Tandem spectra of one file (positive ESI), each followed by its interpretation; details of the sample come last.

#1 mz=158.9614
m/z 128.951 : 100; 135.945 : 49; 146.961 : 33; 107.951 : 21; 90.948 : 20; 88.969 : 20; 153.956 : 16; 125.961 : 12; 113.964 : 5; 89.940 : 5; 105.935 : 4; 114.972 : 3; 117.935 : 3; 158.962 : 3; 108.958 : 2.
Likely inorganic or metal-containing ion. Retention 799 s.

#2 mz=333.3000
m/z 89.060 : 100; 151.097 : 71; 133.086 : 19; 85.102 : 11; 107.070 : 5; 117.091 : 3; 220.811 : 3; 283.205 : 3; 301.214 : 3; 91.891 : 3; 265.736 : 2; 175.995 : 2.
Tentatively 2-[2-(2-tridecoxyethoxy)ethoxy]ethanol, CCCCCCCCCCCCCOCCOCCOCCO or a related isomer (C19H40O4, [M+H]+). Class: Organooxygen compounds. Retention 657 s.
Structure candidates for C19H40O4 [M+H]+, most likely first: 2-[2-(2-tridecoxyethoxy)ethoxy]ethanol, CCCCCCCCCCCCCOCCOCCOCCO 61%; 2-[2-[2-(11-methyldodecoxy)ethoxy]ethoxy]ethanol, CC(C)CCCCCCCCCCOCCOCCOCCO 4%; none of these 35%
Peak assignments: 151.097 C6H15O4+; 107.070 C4H11O3+; 85.102 C6H13+

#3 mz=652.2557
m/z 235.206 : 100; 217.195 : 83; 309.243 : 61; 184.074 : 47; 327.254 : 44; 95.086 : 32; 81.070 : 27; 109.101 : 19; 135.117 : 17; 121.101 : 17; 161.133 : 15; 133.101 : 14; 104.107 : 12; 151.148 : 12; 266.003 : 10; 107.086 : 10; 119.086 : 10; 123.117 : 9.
Low-mass fragments fit 161.133 C12H17+, 151.148 C11H19+, 135.117 C10H15+, 133.101 C10H13+, 123.117 C9H15+, 121.101 C9H13+, 119.086 C9H11+, 109.101 C8H13+, 107.086 C8H11+, 104.107 C5H14NO+, 95.086 C7H11+, 81.070 C6H9+. Tentative formulas, best first: C26H42N3O16+, score 0.23. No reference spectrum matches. Retention 560 s.

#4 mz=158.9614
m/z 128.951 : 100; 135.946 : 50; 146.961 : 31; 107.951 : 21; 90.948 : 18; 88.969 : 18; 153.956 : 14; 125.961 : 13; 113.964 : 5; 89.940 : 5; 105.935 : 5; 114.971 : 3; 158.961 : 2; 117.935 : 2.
Likely inorganic or metal-containing ion. Retention 805 s.

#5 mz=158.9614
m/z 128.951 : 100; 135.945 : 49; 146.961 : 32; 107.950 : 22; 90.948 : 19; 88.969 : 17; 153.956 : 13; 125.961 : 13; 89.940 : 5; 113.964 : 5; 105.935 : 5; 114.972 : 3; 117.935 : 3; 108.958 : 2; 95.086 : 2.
Likely inorganic or metal-containing ion. Retention 821 s.

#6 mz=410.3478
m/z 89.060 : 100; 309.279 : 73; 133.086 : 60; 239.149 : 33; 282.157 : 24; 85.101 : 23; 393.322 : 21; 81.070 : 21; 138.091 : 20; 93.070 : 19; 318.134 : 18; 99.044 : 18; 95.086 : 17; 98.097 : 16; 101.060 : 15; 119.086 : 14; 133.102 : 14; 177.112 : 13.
Tentatively 2-[2-[2-[2-(2-undecoxyethoxy)ethoxy]ethoxy]ethoxy]ethanol, CCCCCCCCCCCOCCOCCOCCOCCOCCO or a related isomer (C21H44O6, [M+NH4]+). Class: Organooxygen compounds. Retention 634 s.
Structure candidates for C21H44O6 [M+NH4]+, most likely first: 2-[2-[2-[2-(2-undecoxyethoxy)ethoxy]ethoxy]ethoxy]ethanol, CCCCCCCCCCCOCCOCCOCCOCCOCCO 33%; none of these 67%
Peak assignments: 393.322 C21H45O6+ (NH3 lost); 309.279 C20H37O2+; 239.149 C10H23O6+; 133.102 C10H13+; 119.086 C9H11+; 101.060 C5H9O2+; 99.044 C5H7O2+; 95.086 C7H11+; 93.070 C7H9+; 85.101 C6H13+; 81.070 C6H9+

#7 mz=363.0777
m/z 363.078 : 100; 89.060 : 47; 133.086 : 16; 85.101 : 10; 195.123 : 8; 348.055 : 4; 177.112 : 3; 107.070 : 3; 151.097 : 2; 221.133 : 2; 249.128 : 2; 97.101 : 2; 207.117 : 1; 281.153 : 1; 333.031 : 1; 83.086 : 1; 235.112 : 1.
Tentative formulas, best first: C10H19O14+, score 0.80. The first would be C10H18O14 as [M+H]+. If C10H19O14+: fragment formulas: 151.097 C6H15O4+, 133.086 C6H13O3+, 107.070 C4H11O3+, 89.060 C4H9O2+, 85.101 C6H13+. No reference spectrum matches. Retention 647 s.

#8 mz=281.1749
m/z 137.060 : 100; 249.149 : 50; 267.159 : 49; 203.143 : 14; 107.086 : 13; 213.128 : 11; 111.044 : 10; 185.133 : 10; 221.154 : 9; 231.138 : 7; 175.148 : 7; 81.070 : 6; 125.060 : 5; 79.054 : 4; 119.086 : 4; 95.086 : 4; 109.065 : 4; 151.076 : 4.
C16H25O4+; most likely C16H24O4 as [M+H]+. No structure assigned. Retention 609 s.
Peak assignments: 267.159 C15H23O4+ (CH2 lost); 249.149 C15H21O3+ (CH4O lost); 231.138 C15H19O2+ (CH6O2 lost); 221.154 C14H21O2+ (C2H4O2 lost); 213.128 C15H17O+ (CH8O3 lost); 203.143 C14H19O+ (C2H6O3 lost); 185.133 C14H17+ (C2H8O4 lost); 175.148 C13H19+; 137.060 C8H9O2+; 125.060 C7H9O2+; 119.086 C9H11+; 111.044 C6H7O2+; 107.086 C8H11+; 95.086 C7H11+; 81.070 C6H9+; 79.054 C6H7+

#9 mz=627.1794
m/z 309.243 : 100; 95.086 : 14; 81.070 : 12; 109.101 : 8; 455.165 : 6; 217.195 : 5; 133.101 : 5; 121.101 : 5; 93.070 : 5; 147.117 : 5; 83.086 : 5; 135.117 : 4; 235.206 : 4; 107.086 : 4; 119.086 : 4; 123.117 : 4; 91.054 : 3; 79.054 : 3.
Low-mass fragments fit 109.101 C8H13+, 95.086 C7H11+, 81.070 C6H9+. No confident formula. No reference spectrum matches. Retention 568 s.

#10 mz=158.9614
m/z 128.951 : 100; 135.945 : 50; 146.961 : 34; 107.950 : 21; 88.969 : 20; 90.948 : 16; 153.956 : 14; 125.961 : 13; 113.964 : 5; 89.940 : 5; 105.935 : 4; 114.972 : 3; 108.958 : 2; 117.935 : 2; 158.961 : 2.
Likely inorganic or metal-containing ion. Retention 815 s.

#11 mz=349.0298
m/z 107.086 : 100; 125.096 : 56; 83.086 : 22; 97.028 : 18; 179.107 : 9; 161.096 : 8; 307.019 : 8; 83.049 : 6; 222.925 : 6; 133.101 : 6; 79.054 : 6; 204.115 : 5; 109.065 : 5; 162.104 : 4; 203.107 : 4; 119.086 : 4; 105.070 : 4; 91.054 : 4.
Low-mass fragments fit 133.101 C10H13+, 125.096 C8H13O+, 109.065 C7H9O+, 107.086 C8H11+, 97.028 C5H5O2+, 83.086 C6H11+, 83.049 C5H7O+, 79.054 C6H7+. Tentative formulas, best first: C14H14BrN4O2+, score 0.37; C17H14ClO4S+, score 0.09. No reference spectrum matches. Retention 561 s.

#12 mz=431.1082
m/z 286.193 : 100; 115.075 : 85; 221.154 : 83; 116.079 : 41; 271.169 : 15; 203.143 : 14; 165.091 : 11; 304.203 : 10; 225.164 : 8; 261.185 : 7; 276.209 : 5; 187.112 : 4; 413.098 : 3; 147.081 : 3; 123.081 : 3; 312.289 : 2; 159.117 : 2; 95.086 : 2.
Low-mass fragments fit 165.091 C10H13O2+, 115.075 C6H11O2+. No confident formula. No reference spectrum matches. Retention 604 s.

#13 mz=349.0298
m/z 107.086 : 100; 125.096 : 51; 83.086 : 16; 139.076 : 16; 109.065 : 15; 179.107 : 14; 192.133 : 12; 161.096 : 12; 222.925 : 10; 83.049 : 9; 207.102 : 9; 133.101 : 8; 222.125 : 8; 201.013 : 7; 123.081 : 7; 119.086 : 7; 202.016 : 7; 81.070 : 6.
Low-mass fragments fit 139.076 C8H11O2+, 133.101 C10H13+, 125.096 C8H13O+, 123.081 C8H11O+, 119.086 C9H11+, 109.065 C7H9O+, 107.086 C8H11+, 83.086 C6H11+, 83.049 C5H7O+, 81.070 C6H9+. Tentative formulas, best first: C14H14BrN4O2+, score 0.21. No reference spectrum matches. Retention 576 s.

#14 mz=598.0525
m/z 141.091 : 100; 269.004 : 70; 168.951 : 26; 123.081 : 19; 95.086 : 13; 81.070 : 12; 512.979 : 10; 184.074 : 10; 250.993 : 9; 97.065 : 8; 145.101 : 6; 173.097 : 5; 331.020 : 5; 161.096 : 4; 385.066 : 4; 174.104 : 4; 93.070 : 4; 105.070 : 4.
Low-mass fragments fit 145.101 C11H13+, 141.091 C8H13O2+, 123.081 C8H11O+, 97.065 C6H9O+, 95.086 C7H11+, 81.070 C6H9+. No confident formula. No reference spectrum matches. Retention 583 s.

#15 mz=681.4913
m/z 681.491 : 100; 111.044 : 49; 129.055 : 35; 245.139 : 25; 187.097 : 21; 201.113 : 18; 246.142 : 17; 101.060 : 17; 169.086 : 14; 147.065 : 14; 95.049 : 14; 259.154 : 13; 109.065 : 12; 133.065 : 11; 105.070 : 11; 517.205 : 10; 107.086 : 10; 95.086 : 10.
Low-mass fragments fit 169.086 C9H13O3+, 147.065 C6H11O4+, 133.065 C9H9O+, 129.055 C6H9O3+, 111.044 C6H7O2+, 109.065 C7H9O+, 107.086 C8H11+, 105.070 C8H9+, 101.060 C5H9O2+, 95.086 C7H11+, 95.049 C6H7O+. Tentative formulas, best first: C37H70NaO9+, score 0.14. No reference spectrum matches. Retention 553 s.

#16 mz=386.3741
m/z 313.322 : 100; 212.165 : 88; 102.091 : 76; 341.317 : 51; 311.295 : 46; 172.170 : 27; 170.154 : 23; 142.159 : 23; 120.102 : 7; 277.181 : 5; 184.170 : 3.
Ion formula probably C22H48N3O2+. Retention 629 s.
Peak assignments: 341.317 C20H41N2O2+ (C2H7N lost); 313.322 C19H41N2O+ (C3H7NO lost); 311.295 C20H39O2+ (C2H9N3 lost); 212.165 C12H22NO2+; 172.170 C10H22NO+; 170.154 C10H20NO+; 142.159 C9H20N+; 120.102 C5H14NO2+; 102.091 C5H12NO+

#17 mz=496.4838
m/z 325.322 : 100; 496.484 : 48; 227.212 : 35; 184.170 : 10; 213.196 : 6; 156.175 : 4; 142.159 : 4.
C30H62N3O2+; most likely C30H61N3O2 as [M+H]+. No structure assigned. Retention 641 s.
Peak assignments: 496.484 precursor; 325.322 C20H41N2O+; 227.212 C13H27N2O+; 213.196 C12H25N2O+; 184.170 C11H22NO+; 156.175 C10H22N+; 142.159 C9H20N+

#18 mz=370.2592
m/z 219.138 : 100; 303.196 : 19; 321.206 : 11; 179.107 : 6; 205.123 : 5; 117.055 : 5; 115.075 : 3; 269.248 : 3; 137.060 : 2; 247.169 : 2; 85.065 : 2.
Composition C20H36NO5+; not identified further. This scan alone may not settle the call. Much of the strong signal is not assigned to this ion. Retention 597 s.

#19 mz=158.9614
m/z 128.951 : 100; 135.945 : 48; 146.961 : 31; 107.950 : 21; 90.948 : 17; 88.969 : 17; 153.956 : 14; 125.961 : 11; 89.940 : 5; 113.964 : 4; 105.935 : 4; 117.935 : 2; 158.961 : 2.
Likely inorganic or metal-containing ion. Retention 810 s.

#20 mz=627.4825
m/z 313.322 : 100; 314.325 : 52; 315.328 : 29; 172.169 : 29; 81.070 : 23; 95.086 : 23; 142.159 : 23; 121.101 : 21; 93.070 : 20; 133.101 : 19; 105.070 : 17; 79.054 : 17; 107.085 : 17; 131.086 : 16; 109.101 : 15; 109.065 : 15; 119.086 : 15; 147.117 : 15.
C36H67O8+; most likely C36H66O8 as [M+H]+. No structure assigned. This scan alone may not settle the call. Retention 547 s.
Peak assignments: 147.117 C11H15+; 133.101 C10H13+; 131.086 C10H11+; 121.101 C9H13+; 119.086 C9H11+; 109.101 C8H13+; 109.065 C7H9O+; 107.085 C8H11+; 105.070 C8H9+; 95.086 C7H11+; 93.070 C7H9+; 81.070 C6H9+; 79.054 C6H7+

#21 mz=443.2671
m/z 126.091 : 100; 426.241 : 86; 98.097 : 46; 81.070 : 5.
Neutral losses: NH3 to 426.241. Tentative formulas, best first: C27H36N2NaO2+, score 0.59; C23H40ClN2O4+, score 0.09. The first would be C27H36N2O2 as [M+Na]+. If C27H36N2NaO2+: fragments: 426.241 C27H33NNaO2+, 126.091 C7H12NO+, 98.097 C6H12N+, 81.070 C6H9+. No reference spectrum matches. Retention 638 s.

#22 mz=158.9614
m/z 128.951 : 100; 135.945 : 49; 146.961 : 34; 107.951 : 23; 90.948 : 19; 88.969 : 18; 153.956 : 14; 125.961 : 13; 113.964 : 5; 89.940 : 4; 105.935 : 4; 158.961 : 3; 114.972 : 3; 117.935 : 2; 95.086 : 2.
Likely inorganic or metal-containing ion. Retention 832 s.

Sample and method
Source given for the study: Ocean Environmental Samples
Acquired on: Q Exactive
Study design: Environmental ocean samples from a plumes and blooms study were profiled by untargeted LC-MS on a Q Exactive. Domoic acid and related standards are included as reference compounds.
Method: Q Exactive LC-MS
Data set: 220420 PlumesBlooms EnvMetabOrbi
MassIVE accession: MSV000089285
